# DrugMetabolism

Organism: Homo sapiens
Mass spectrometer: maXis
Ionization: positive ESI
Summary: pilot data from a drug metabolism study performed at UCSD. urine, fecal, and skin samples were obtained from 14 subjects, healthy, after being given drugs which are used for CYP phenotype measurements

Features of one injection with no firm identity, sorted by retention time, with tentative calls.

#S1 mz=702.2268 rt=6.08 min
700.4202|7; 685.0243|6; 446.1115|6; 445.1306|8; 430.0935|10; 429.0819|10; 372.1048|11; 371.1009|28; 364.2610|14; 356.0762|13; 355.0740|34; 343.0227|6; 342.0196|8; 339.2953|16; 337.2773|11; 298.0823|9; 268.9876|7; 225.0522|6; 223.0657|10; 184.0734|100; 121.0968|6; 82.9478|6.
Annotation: Tentative formulas, best first: C30H40NO18+ (84% of fragment height).

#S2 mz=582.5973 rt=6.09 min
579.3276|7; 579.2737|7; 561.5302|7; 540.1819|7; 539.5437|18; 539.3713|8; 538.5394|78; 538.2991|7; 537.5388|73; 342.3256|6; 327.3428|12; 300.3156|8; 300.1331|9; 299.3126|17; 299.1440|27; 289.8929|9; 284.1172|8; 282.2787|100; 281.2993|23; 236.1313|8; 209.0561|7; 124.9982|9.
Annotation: Tentatively N-[2-(hexadecanoylamino)ethyl]octadecanamide, CCCCCCCCCCCCCCCCCC(=O)NCCNC(=O)CCCCCCCCCCCCCCC or a related isomer (C36H72N2O2, [M+NH4]+). A better scan would help confirm this. (p = 0.69).
Fragment ions: 282.2787 C18H36NO+ | 537.5388 C34H69N2O2+
Ranked candidates for C36H72N2O2 [M+NH4]+: N-[2-(hexadecanoylamino)ethyl]octadecanamide, CCCCCCCCCCCCCCCCCC(=O)NCCNC(=O)CCCCCCCCCCCCCCC: 0.69 | not listed: 0.31

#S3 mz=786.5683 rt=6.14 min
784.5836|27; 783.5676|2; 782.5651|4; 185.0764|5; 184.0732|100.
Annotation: Tentative composition C43H81NO9P+.

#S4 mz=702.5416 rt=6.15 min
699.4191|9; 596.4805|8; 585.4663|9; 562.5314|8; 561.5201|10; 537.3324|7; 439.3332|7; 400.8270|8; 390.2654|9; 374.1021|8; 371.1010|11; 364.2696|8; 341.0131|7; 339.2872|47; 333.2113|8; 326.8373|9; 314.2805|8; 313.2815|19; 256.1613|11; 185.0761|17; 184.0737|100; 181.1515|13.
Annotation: Tentative composition C39H77NO7P+. (p = 0.74).
Fragment ions: 339.2872 C21H39O3+ | 439.3332 C26H48O3P+ | 561.5201 C37H69O3+ | 562.5314 C33H73NO3P+

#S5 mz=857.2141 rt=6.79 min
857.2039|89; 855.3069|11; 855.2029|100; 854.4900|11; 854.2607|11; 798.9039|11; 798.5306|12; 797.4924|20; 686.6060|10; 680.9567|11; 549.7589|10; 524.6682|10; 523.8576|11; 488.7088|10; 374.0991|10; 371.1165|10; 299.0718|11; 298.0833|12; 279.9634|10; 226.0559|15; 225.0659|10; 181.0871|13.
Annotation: Tentative composition C42H40NaO18+. What was isolated is the M+2 isotope of that ion.

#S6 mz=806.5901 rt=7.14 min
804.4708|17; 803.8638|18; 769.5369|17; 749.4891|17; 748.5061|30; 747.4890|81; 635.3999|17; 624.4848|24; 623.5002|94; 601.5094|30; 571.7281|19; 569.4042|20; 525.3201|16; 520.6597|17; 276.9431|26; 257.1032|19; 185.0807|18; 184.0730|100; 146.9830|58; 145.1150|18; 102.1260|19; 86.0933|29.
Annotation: A weak lead: PC 35:1;O2, C43H84NO10P, [M+H]+.

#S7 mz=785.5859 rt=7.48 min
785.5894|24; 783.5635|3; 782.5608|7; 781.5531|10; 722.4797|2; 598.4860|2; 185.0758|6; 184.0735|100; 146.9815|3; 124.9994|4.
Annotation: A weak lead: PC 36:3, C44H82NO8P, [M+H]+. What was isolated is the M+1 isotope of that ion. (p = 0.54)

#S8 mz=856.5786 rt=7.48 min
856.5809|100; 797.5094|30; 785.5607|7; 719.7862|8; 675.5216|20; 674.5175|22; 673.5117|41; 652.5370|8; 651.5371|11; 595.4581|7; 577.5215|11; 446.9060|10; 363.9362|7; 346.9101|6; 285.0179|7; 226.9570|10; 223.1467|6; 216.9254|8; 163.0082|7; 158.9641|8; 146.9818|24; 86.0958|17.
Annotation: Tentative composition C48H84NNaO8P+. (p = 0.56).
Fragment ions: 86.0958 C5H12N+ | 577.5215 C37H69O4+ | 797.5094 C45H75NaO8P+ | 856.5809 C48H84NNaO8P+ (precursor)

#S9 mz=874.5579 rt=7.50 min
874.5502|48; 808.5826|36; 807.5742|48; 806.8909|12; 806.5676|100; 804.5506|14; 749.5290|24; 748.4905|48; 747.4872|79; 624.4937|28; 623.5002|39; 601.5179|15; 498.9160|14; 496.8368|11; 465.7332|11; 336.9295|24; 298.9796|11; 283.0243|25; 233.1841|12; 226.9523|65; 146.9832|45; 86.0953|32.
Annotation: Fragments with one fitting formula: 86.0953 C5H12N+.

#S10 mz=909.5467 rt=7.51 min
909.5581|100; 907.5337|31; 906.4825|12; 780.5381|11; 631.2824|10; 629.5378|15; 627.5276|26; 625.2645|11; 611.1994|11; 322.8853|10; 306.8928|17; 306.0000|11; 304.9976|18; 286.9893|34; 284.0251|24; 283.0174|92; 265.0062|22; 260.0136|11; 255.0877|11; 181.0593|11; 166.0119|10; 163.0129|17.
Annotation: Probably PI 38:4, C47H83O13P, as [M+Na]+. (p = 0.74).
Fragment ions: 163.0129 C3H9NaO4P+
